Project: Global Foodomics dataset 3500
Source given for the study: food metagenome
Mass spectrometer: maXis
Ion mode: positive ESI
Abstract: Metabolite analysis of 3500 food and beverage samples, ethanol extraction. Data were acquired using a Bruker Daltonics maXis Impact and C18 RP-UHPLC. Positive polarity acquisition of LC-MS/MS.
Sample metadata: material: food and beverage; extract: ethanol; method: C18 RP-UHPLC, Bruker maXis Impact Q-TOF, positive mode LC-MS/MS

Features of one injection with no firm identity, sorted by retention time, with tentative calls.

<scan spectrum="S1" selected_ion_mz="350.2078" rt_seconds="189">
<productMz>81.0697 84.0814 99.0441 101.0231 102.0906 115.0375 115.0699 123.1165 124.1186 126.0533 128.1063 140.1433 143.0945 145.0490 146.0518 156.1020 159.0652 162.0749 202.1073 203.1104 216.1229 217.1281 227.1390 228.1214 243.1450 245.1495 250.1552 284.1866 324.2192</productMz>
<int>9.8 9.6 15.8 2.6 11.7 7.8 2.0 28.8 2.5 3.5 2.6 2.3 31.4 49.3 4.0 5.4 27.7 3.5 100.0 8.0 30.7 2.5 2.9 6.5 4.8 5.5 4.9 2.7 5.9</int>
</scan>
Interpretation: Low-mass fragments fit 156.1020 C8H14NO2+, 145.0490 C6H9O4+, 123.1165 C9H15+, 102.0906 C5H12NO+, 99.0441 C5H7O2+, 81.0697 C6H9+.

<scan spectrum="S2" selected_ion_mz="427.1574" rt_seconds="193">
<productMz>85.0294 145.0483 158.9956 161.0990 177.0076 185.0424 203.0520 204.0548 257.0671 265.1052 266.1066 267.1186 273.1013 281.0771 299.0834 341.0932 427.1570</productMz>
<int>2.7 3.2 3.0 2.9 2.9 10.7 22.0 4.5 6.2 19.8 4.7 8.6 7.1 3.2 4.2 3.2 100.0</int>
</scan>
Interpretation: Likely formula C18H28O10 ([M+Na]+, ion C18H28NaO10+).

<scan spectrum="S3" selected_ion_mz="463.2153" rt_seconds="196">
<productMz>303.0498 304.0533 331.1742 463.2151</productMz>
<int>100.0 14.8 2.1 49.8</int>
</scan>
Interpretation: Ion formula C19H36NaO11+; adduct and structure open. This scan alone may not settle the call. Some main peaks are unassigned, so the spectrum may be mixed.

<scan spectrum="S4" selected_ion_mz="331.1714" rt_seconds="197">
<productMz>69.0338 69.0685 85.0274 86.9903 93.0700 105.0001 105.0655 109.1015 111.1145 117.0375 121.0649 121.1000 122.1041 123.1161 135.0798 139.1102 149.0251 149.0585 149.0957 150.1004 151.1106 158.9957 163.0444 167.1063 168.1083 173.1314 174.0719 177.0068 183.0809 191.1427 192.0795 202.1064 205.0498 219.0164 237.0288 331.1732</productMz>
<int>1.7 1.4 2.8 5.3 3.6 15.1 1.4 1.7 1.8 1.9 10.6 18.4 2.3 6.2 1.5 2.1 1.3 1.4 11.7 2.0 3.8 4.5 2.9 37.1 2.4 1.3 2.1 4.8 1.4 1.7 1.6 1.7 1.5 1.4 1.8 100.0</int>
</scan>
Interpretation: Best ion formula, uncertain: C14H28NaO7+. This ion alone may not settle the call. Confidence 0.63.
Peaks:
69.0338 C4H5O+
85.0274 C4H5O2+
93.0700 C7H9+
109.1015 C8H13+
121.0649 C8H9O+
121.1000 C9H13+
123.1161 C9H15+
135.0798 C9H11O+ loss of C5H17NaO6
149.0957 C10H13O+ loss of C4H15NaO6
151.1106 C10H15O+ loss of C4H13NaO6
167.1063 C10H15O2+ loss of C4H13NaO5
191.1427 C13H19O+ loss of CH9NaO6
331.1732 C14H28NaO7+ precursor

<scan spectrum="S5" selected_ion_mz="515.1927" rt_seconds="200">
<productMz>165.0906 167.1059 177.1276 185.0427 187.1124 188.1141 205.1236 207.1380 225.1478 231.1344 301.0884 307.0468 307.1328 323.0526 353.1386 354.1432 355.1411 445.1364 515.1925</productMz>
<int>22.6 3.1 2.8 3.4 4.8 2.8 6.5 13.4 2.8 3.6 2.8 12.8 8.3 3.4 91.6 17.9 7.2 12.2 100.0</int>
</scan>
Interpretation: Best ion formula, uncertain: C22H36NaO10S+. Confidence 0.64.
Peaks:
165.0906 C10H13O2+
207.1380 C13H19O2+
307.0468 C11H15O8S+
307.1328 C15H24NaO3S+
353.1386 C16H26NaO5S+ loss of C6H10O5
515.1925 C22H36NaO10S+ precursor

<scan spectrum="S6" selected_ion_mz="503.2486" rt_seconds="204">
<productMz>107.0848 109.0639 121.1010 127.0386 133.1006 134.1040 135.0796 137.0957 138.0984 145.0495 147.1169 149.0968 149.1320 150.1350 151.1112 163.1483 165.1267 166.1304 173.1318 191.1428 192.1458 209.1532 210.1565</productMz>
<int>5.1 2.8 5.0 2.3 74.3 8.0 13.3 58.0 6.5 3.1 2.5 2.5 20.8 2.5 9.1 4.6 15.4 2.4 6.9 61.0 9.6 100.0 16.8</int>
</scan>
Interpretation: [M+H]+ of C24H38O11; a weak lead is CC1=C(C=CC(C)OC2OC(COC3OCC(O)C(O)C3O)C(O)C(O)C2O)C(C)(C)CC(=O)C1 or something close to it. Class: Fatty Acyls. Confidence 0.51.
Peaks:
107.0848 C8H11+
121.1010 C9H13+
133.1006 C10H13+
135.0796 C9H11O+
137.0957 C9H13O+
149.1320 C11H17+
151.1112 C10H15O+
163.1483 C12H19+
165.1267 C11H17O+
173.1318 C13H17+
191.1428 C13H19O+
209.1532 C13H21O2+
Structure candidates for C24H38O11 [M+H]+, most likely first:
CC1=C(C=CC(C)OC2OC(COC3OCC(O)C(O)C3O)C(O)C(O)C2O)C(C)(C)CC(=O)C1: 0.25
CC1=CC(=O)CC(C)(C)C1C=CC(C)OC1OC(COC2OC(CO)C(O)C2O)C(O)C(O)C1O: 0.07
CC1=C(C=CC(C)OC2OC(CO)C(O)C(O)C2OC2OCC(O)(CO)C2O)C(C)(C)CC(=O)C1: 0.05
3-Oxo-alpha-ionol 9-[apiosyl-(1->6)-glucoside], CC1=CC(=O)CC(C)(C)C1C=CC(C)OC1OC(COC2OCC(O)(CO)C2O)C(O)C(O)C1O: 0.03
something else: 0.60

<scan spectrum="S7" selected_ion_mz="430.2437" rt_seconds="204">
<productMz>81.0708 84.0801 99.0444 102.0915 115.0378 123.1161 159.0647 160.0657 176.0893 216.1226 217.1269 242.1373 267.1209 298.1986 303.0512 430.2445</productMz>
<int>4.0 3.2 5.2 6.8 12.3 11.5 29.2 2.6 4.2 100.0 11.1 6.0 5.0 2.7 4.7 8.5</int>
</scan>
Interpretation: Likely COC(=O)CCC(=O)OCCN1C(C)(C)CC(OC(=O)CCC(=O)OC)CC1(C)C (C21H35NO8, [M+H]+). Class: Carboxylic acids and derivatives. Confidence 0.78.
Peaks:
99.0444 C5H7O2+
102.0915 C5H12NO+
115.0378 C5H7O3+
123.1161 C9H15+
159.0647 C7H11O4+
216.1226 C10H18NO4+
242.1373 C12H20NO4+ loss of C9H16O4
430.2445 C21H36NO8+ precursor
Structure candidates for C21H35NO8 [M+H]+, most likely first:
COC(=O)CCC(=O)OCCN1C(C)(C)CC(OC(=O)CCC(=O)OC)CC1(C)C: 0.78
something else: 0.22

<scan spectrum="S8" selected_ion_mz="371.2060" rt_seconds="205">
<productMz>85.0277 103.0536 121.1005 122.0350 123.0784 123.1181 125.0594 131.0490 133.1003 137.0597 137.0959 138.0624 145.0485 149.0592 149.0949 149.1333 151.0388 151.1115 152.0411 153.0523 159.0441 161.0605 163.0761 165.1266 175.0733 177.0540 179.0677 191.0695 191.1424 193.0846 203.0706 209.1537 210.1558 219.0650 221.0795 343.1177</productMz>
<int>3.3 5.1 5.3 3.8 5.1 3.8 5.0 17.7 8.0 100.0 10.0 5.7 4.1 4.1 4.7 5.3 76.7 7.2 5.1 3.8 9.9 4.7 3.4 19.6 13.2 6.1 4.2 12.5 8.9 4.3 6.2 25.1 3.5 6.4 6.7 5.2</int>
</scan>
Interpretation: Likely formula C19H30O7 ([M+H]+, ion C19H31O7+). Confidence 0.88.
Peaks:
103.0536 C8H7+
121.1005 C9H13+
125.0594 C7H9O2+
131.0490 C9H7O+
133.1003 C10H13+
137.0597 C8H9O2+
137.0959 C9H13O+
145.0485 C6H9O4+
149.0592 C9H9O2+
149.0949 C10H13O+
151.0388 C8H7O3+
151.1115 C10H15O+
159.0441 C10H7O2+
165.1266 C11H17O+
177.0540 C10H9O3+ loss of C9H22O4
191.0695 C11H11O3+ loss of C8H20O4
191.1424 C13H19O+ loss of C6H12O6
193.0846 C11H13O3+ loss of C8H18O4
203.0706 C12H11O3+ loss of C7H20O4
209.1537 C13H21O2+ loss of C6H10O5

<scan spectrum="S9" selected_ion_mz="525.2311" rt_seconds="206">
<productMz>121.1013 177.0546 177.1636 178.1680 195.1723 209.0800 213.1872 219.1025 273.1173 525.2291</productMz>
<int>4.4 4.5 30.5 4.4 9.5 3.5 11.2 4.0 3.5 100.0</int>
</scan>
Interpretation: Likely formula C24H38O11 ([M+Na]+, ion C24H38NaO11+). This scan alone may not settle the call. Confidence 0.86.
Peaks:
121.1013 C9H13+
177.0546 C10H9O3+
177.1636 C13H21+
195.1723 C11H24NaO+
209.0800 C11H13O4+
273.1173 C9H21O9+
525.2291 C24H38NaO11+ precursor
Structure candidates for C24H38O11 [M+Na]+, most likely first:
CC(=O)C=CC1=C(C)CC(OC2OC(COC3OCC(O)(CO)C3O)C(O)C(O)C2O)CC1(C)C: 0.09
Eriojaposide A, CC1=CC(=O)CC(C)(C)C1C=CC(C)OC1OC(COC2OCC(O)C(O)C2O)C(O)C(O)C1O: 0.08
CC(=O)C=CC1=C(C)C(OC2OC(COC3OC(CO)C(O)C3O)C(O)C(O)C2O)CCC1(C)C: 0.03
something else: 0.80

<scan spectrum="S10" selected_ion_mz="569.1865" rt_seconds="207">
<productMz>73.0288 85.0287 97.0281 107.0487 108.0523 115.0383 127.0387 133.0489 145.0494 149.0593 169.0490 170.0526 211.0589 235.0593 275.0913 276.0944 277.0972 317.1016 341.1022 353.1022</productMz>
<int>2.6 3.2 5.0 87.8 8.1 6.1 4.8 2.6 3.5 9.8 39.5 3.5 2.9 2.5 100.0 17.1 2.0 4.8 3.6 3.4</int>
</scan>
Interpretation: Likely formula C26H32O14 ([M+H]+, ion C26H33O14+). Class: Flavonoids. Confidence 1.00.
Peaks:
97.0281 C5H5O2+
107.0487 C7H7O+
115.0383 C5H7O3+
127.0387 C6H7O3+
149.0593 C9H9O2+
169.0490 C8H9O4+
275.0913 C15H15O5+
317.1016 C17H17O6+
Structure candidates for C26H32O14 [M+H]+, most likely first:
O=C(CCc1ccc(O)cc1)c1c(O)cc(O)cc1OC1OC(COC2OCC(O)C(O)C2O)C(O)C(O)C1O: 0.30
Phloretin xylosyl-galactoside, O=C(CCc1ccc(O)cc1)c1c(O)cc(O)cc1OC1OC(CO)C(O)C(O)C1OC1OC(CO)C(O)C1O: 0.04
something else: 0.66

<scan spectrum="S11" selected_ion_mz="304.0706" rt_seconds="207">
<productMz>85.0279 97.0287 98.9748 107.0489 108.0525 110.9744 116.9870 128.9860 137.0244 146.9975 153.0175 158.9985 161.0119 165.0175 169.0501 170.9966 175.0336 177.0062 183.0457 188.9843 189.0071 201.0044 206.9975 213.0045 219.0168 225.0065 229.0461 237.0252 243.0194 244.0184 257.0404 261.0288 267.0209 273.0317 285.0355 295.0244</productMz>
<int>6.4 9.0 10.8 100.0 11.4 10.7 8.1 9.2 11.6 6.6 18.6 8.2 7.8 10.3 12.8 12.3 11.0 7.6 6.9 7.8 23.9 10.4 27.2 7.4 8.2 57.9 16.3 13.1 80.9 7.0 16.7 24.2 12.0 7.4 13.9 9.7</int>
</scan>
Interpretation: Probably not a sample metabolite as such: calcium adduct ion, CaC10H18NO7+. Confidence 0.62.

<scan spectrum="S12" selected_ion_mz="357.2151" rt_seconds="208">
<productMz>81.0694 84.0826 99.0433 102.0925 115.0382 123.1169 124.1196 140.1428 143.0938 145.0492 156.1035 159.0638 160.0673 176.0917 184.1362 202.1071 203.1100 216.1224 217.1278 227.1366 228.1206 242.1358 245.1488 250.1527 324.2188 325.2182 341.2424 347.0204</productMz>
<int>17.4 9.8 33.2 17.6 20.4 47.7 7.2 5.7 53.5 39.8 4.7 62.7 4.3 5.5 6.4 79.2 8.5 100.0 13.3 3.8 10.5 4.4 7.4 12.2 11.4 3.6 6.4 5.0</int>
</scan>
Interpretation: Probably not a sample metabolite as such: magnesium adduct ion, MgC17H34N2O2Cl+. Confidence 0.51.

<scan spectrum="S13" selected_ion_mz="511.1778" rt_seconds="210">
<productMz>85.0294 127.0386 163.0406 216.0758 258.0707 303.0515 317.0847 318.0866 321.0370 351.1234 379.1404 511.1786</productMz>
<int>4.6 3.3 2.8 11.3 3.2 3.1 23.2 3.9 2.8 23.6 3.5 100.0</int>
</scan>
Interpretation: Likely formula C22H32O12 ([M+Na]+, ion C22H32NaO12+).

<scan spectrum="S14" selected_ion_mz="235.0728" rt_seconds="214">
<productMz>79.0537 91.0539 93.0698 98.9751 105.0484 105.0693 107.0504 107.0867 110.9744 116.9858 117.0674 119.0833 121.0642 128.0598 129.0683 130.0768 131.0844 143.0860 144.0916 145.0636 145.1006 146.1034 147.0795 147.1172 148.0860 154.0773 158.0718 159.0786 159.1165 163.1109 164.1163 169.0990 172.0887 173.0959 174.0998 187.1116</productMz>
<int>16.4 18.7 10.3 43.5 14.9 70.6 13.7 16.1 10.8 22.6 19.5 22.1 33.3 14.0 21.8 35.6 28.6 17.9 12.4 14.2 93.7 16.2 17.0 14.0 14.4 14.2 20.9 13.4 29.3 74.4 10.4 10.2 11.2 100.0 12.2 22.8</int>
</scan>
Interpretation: Low-mass fragments fit 148.0860 C8H10N3+, 121.0642 C8H9O+, 105.0693 C8H9+, 93.0698 C7H9+, 91.0539 C7H7+, 79.0537 C6H7+. Commonly read as 91.0539 (benzyl or tropylium), though other structures fit.

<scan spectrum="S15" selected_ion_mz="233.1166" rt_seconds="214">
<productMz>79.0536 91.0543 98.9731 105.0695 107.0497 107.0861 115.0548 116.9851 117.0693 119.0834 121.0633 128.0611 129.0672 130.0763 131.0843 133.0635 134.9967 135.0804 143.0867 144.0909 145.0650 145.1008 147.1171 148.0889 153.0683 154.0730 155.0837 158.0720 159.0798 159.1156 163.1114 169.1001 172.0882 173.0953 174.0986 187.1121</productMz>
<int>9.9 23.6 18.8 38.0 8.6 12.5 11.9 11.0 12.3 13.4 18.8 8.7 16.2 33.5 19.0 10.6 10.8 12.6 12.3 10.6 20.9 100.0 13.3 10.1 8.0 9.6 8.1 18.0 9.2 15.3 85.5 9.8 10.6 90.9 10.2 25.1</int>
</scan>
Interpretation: Likely formula C14H16O3 ([M+H]+, ion C14H17O3+). Confidence 0.78.
Peaks:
79.0536 C6H7+ loss of C8H10O3
91.0543 C7H7+ loss of C7H10O3
105.0695 C8H9+ loss of C6H8O3
107.0497 C7H7O+ loss of C7H10O2
107.0861 C8H11+ loss of C6H6O3
115.0548 C9H7+ loss of C5H10O3
117.0693 C9H9+ loss of C5H8O3
131.0843 C10H11+ loss of C4H6O3
133.0635 C9H9O+ loss of C5H8O2
135.0804 C9H11O+ loss of C5H6O2
145.0650 C10H9O+ loss of C4H8O2
145.1008 C11H13+ loss of C3H4O3
147.1171 C11H15+ loss of C3H2O3
158.0720 C11H10O+•
159.0798 C11H11O+ loss of C3H6O2
159.1156 C12H15+ loss of C2H2O3
163.1114 C11H15O+ loss of C3H2O2
169.1001 C13H13+ loss of CH2O2 + H2O
172.0882 C12H12O+•
173.0953 C12H13O+ loss of C2H4O2
187.1121 C13H15O+ loss of CH2O2

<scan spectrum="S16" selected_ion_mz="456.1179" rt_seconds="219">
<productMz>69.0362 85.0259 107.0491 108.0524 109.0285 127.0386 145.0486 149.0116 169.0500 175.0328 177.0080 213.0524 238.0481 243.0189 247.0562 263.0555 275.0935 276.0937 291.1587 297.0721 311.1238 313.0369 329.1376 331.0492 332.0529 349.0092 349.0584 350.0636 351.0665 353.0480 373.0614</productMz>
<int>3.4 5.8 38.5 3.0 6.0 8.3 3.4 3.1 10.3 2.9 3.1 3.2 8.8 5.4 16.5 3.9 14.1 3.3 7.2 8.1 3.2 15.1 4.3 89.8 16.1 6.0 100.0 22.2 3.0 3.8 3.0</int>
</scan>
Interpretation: Low-mass fragments fit 127.0386 C6H7O3+, 109.0285 C6H5O2+, 107.0491 C7H7O+.
